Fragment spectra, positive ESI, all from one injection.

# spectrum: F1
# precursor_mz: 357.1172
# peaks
  111.046:4
  123.043:28 C7H7O2+
  125.045:5 C3H9O5+
  137.057:4
  147.049:6
  152.047:3
  157.053:12
  163.035:4
  165.054:100 C9H9O3+
  183.084:3
  203.003:8
  235.821:6
  239.030:5
  242.041:4
  248.927:5
  257.032:5
  258.050:6
  284.197:4
  327.071:4
  329.064:4
  331.153:7
  350.777:5
  355.133:5
Assignment: Ion C16H21O9+, likely [M+H]+ of C16H20O9; structure open. A better scan would help confirm this. RT = 1.4 min.
Structure candidates for C16H20O9 [M+H]+, most likely first: O=C(CCc1ccc(O)c(O)c1)OC1CC(O)(C(=O)O)CC(O)C1O, p=12%; none of these, p=88%

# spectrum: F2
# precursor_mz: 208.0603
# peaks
  83.061:5
  117.034:6 C8H5O+ (C2H5NO3 lost)
  134.058:11
  140.984:5
  144.043:8
  148.044:7
  149.057:6
  150.064:4
  162.055:100 C9H8NO2+ (CH2O2 lost)
  166.063:4
  190.055:7
  191.052:11
Assignment: Ion C10H10NO4+, likely [M+H]+ of C10H9NO4; structure open. A better scan would help confirm this. RT = 1.5 min.
Structure candidates for C10H9NO4 [M+H]+, most likely first: 2-(6-hydroxy-2-oxo-1,3-dihydroindol-3-yl)acetic acid, O=C(O)CC1C(=O)Nc2cc(O)ccc21, p=7%; 2-(7-hydroxy-2-oxo-1,3-dihydroindol-3-yl)acetic acid, O=C(O)CC1C(=O)Nc2c(O)cccc21, p=6%; 2-(5-hydroxy-2-oxo-1,3-dihydroindol-3-yl)acetic acid, O=C(O)CC1C(=O)Nc2ccc(O)cc21 (in silico), p=4%; none of these, p=83%

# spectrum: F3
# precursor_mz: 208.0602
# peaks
  125.990:3
  134.060:2
  137.053:3
  144.045:7 C9H6NO+ (CH2O2 + H2O lost)
  149.090:2
  162.055:100 C9H8NO2+ (CH2O2 lost)
  163.060:9
  165.114:2
  186.058:2
  190.049:19
  191.057:3
  208.060:20 C10H10NO4+ precursor
Assignment: Ion C10H10NO4+, likely [M+H]+ of C10H9NO4; structure open. A better scan would help confirm this. RT = 1.5 min

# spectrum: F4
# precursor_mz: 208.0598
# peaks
  106.020:2
  116.048:2
  125.988:3
  134.058:3
  144.044:2
  153.055:2
  161.815:2
  162.054:100 C9H8NO2+ (CH2O2 lost)
  163.060:8
  165.107:2
  190.021:2
  190.050:27 C10H8NO3+ (H2O lost)
  202.983:2
  208.058:23
Assignment: Ion C10H10NO4+, likely [M+H]+ of C10H9NO4; structure open. A better scan would help confirm this. RT = 1.5 min.
Structure candidates for C10H9NO4 [M+H]+, most likely first: 2-(6-hydroxy-2-oxo-1,3-dihydroindol-3-yl)acetic acid, O=C(O)CC1C(=O)Nc2cc(O)ccc21, p=15%; 2-(5-hydroxy-2-oxo-1,3-dihydroindol-3-yl)acetic acid, O=C(O)CC1C(=O)Nc2ccc(O)cc21 (in silico), p=6%; none of these, p=79%

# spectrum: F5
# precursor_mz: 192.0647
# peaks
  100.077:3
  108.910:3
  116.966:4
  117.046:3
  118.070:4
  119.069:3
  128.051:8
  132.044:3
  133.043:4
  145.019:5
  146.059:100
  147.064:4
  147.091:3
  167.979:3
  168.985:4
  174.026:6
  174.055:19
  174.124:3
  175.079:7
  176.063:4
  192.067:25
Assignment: Ion formula C10H10NO3+; adduct and structure open. A better scan would help confirm this. RT = 2.2 min

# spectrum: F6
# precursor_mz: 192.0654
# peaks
  117.087:3
  128.048:3
  132.044:6 C8H6NO+ (C2H4O2 lost)
  135.038:3
  135.065:2
  146.060:100 C9H8NO+ (CH2O2 lost)
  147.061:6
  174.055:47 C10H8NO2+ (H2O lost)
  175.058:5
  190.049:2
  192.063:24 C10H10NO3+ precursor
Assignment: Likely (2-oxo-2,3-dihydro-1H-indol-3-yl)acetic acid, O=C(O)CC1C(O)=Nc2ccccc21 (C10H9NO3, [M+H]+). Class: Indoles and derivatives. RT = 2.2 min.
Structure candidates for C10H9NO3 [M+H]+, most likely first: (2-oxo-2,3-dihydro-1H-indol-3-yl)acetic acid, O=C(O)CC1C(O)=Nc2ccccc21, p=78%; 4-hydroxy-1,2-dihydroquinoline-2-carboxylic acid, O=C(O)C1C=C(O)c2ccccc2N1, p=3%; none of these, p=19%

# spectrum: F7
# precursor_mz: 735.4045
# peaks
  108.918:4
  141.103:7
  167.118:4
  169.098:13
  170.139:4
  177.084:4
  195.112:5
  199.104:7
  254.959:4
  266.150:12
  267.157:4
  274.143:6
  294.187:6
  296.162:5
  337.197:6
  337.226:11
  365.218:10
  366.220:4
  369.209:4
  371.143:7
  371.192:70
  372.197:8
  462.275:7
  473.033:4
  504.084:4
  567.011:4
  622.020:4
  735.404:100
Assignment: Small ions: 169.098 C8H13N2O2+, 167.118 C9H15N2O+. No confident formula. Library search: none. RT = 2.2 min

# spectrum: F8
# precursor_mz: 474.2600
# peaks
  123.045:19 C7H7O2+
  124.044:2
  164.068:2
  165.054:7 C9H9O3+
  220.106:2
  222.112:76 C12H16NO3+
  223.122:6
  224.117:3
  236.127:4
  456.055:2
  457.233:2
  472.247:2
  474.260:100 C25H36N3O6+ precursor
Assignment: Likely Di-dihydrocaffeoyl spermidine, O=C(CCc1ccc(O)c(O)c1)NCCCCNCCCNC(=O)CCc1ccc(O)c(O)c1 (C25H35N3O6, [M+H]+). RT = 2.2 min.
Structure candidates for C25H35N3O6 [M+H]+, most likely first: Di-dihydrocaffeoyl spermidine, O=C(CCc1ccc(O)c(O)c1)NCCCCNCCCNC(=O)CCc1ccc(O)c(O)c1, p=78%; NCCCCN(CCCNC(=O)CCc1ccc(O)c(O)c1)C(=O)CCc1ccc(O)c(O)c1, p=6%; NCCCNCCCCN(C(=O)CCc1ccc(O)c(O)c1)C(=O)CCc1ccc(O)c(O)c1, p=3%; NCCCN(CCCCNC(=O)CCc1ccc(O)c(O)c1)C(=O)CCc1ccc(O)c(O)c1, p=3%; none of these, p=10%

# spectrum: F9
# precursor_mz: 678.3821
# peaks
  141.100:10
  144.070:6
  146.083:4
  169.098:22 C8H13N2O2+
  169.128:5
  195.110:4
  217.121:28 C12H15N3O+•
  218.118:4 C13H16NO2+
  238.153:4
  266.151:21
  266.192:4
  267.155:19 C10H23N2O6+
  294.184:5
  314.172:100
  315.171:10 C18H23N2O3+
  316.176:4
  337.106:5
  337.228:19 C22H29N2O+
  365.135:6
  365.215:21 C13H29N6O6+
  385.041:4
  394.123:5
  434.279:4
  462.267:10 C18H36N7O7+
  485.573:4
  607.352:13
  608.025:4
  678.381:79 C32H52N7O9+ precursor
Assignment: Ion C32H52N7O9+, likely [M+H]+ of C32H51N7O9; structure open. Class: Polypeptides. A better scan would help confirm this. RT = 2.2 min.
Structure candidates for C32H51N7O9 [M+H]+, most likely first: CC(N)C(=O)N1CCCC1C(=O)N1CCCC1C(=O)NC(C(=O)N1CCCC1C(=O)N1CCCC1C(=O)NC(C(=O)O)C(C)O)C(C)C (in silico), p=18%; none of these, p=82%

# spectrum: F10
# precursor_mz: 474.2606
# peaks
  123.043:12 C7H7O2+
  163.039:2
  165.055:6 C9H9O3+
  221.131:1
  222.112:56 C12H16NO3+
  223.117:7
  236.128:4 C13H18NO3+
  293.184:2
  310.210:2
  456.250:1
  457.239:2
  472.244:4
  474.261:100 C25H36N3O6+ precursor
Assignment: Likely Di-dihydrocaffeoyl spermidine, O=C(CCc1ccc(O)c(O)c1)NCCCCNCCCNC(=O)CCc1ccc(O)c(O)c1 (C25H35N3O6, [M+H]+). Class: Phenols. RT = 2.2 min.
Structure candidates for C25H35N3O6 [M+H]+, most likely first: Di-dihydrocaffeoyl spermidine, O=C(CCc1ccc(O)c(O)c1)NCCCCNCCCNC(=O)CCc1ccc(O)c(O)c1, p=80%; NCCCCN(CCCNC(=O)CCc1ccc(O)c(O)c1)C(=O)CCc1ccc(O)c(O)c1, p=6%; NCCCNCCCCN(C(=O)CCc1ccc(O)c(O)c1)C(=O)CCc1ccc(O)c(O)c1, p=3%; NCCCN(CCCCNC(=O)CCc1ccc(O)c(O)c1)C(=O)CCc1ccc(O)c(O)c1, p=3%; none of these, p=8%

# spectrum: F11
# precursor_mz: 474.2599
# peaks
  123.044:12 C7H7O2+
  124.047:1
  163.036:2
  165.054:5 C9H9O3+
  220.096:1
  222.113:42 C12H16NO3+
  223.116:4
  236.125:4 C8H18N3O5+
  237.126:1
  293.188:2
  310.213:3 C16H28N3O3+
  311.213:1
  456.249:2
  457.236:2
  458.242:1
  472.245:9
  474.259:100 C25H36N3O6+ precursor
Assignment: Likely Di-dihydrocaffeoyl spermidine, O=C(CCc1ccc(O)c(O)c1)NCCCCNCCCNC(=O)CCc1ccc(O)c(O)c1 (C25H35N3O6, [M+H]+). Class: Phenols. RT = 2.3 min.
Structure candidates for C25H35N3O6 [M+H]+, most likely first: Di-dihydrocaffeoyl spermidine, O=C(CCc1ccc(O)c(O)c1)NCCCCNCCCNC(=O)CCc1ccc(O)c(O)c1, p=79%; NCCCCN(CCCNC(=O)CCc1ccc(O)c(O)c1)C(=O)CCc1ccc(O)c(O)c1, p=6%; NCCCNCCCCN(C(=O)CCc1ccc(O)c(O)c1)C(=O)CCc1ccc(O)c(O)c1, p=3%; NCCCN(CCCCNC(=O)CCc1ccc(O)c(O)c1)C(=O)CCc1ccc(O)c(O)c1, p=3%; none of these, p=9%

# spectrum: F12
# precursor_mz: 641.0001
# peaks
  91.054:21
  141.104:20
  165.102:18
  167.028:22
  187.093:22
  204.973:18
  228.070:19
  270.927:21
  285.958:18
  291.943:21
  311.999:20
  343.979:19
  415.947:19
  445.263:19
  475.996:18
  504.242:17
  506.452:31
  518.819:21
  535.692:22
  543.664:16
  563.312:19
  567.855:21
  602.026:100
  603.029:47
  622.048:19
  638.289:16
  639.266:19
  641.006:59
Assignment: Small ions: 165.102 C9H13N2O+, 91.054 C7H7+. Commonly read as 91.054 (benzyl or tropylium), though other structures fit. No confident formula. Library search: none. RT = 2.3 min

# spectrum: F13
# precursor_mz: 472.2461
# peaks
  117.032:3
  123.044:7 C7H7O2+
  133.027:4
  135.042:6 C6H5N3O+•
  155.086:3 C12H11+
  161.995:4
  162.035:11
  163.039:29 C9H7O3+
  164.041:6
  184.023:3
  187.087:5 C11H11N2O+
  199.113:4
  220.096:36
  221.098:6
  222.112:10 C12H16NO3+
  275.156:4
  276.101:5
  281.214:4 C20H27N+•
  293.185:5 C16H25N2O3+
  294.189:4
  310.216:22 C21H28NO+
  315.179:3
  352.176:5 C18H26NO6+
  438.518:4
  451.186:4
  454.228:5
  470.146:4
  472.245:100 C25H34N3O6+ precursor
Assignment: Tentative composition C25H34N3O6+. A better scan would help confirm this. RT = 2.4 min.
Structure candidates for C25H33N3O6 [M+H]+, most likely first: O=C(C=Cc1ccc(O)c(O)c1)NCCCNCCCCNC(=O)CCc1ccc(O)c(O)c1, p=31%; O=C(C=Cc1ccc(O)c(O)c1)NCCCCNCCCNC(=O)CCc1ccc(O)c(O)c1, p=5%; none of these, p=64%

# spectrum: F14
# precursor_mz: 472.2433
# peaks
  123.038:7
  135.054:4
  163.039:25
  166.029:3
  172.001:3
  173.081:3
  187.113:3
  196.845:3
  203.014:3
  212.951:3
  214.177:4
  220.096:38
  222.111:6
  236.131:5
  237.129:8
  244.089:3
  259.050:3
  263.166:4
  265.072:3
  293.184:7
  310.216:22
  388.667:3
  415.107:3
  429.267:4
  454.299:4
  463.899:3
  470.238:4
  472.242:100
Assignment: Ion C25H34N3O6+, likely [M+H]+ of C25H33N3O6; structure open. RT = 2.4 min

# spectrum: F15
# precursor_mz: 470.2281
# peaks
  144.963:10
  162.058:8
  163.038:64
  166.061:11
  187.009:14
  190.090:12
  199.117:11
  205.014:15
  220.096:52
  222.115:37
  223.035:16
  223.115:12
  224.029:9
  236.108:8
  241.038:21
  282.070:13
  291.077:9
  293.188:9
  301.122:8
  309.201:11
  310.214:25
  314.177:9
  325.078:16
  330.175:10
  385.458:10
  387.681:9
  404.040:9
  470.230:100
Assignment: Tentatively Di-caffeoyl-spermidine, O=C(C=Cc1ccc(O)c(O)c1)NCCCCNCCCNC(=O)C=Cc1ccc(O)c(O)c1 or a related isomer (C25H31N3O6, [M+H]+). RT = 2.4 min

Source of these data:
Species: Homo sapiens
Acquired on: impact
Preparation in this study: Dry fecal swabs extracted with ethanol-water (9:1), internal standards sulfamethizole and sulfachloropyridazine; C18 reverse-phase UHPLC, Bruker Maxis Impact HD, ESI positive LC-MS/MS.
Study design: Fecal metabolomics of healthy rural infants sampled repeatedly over a series of study visits in a legume supplementation study. The design supports comparing metabolite profiles across study days within the same infants.
Run details: clinical group: healthy; extract: ethanol-water (9:1); material: feces; time: day 24; method: C18 reverse phase, ESI positive, Maxis Impact HD
Title: Malawi Legume Study
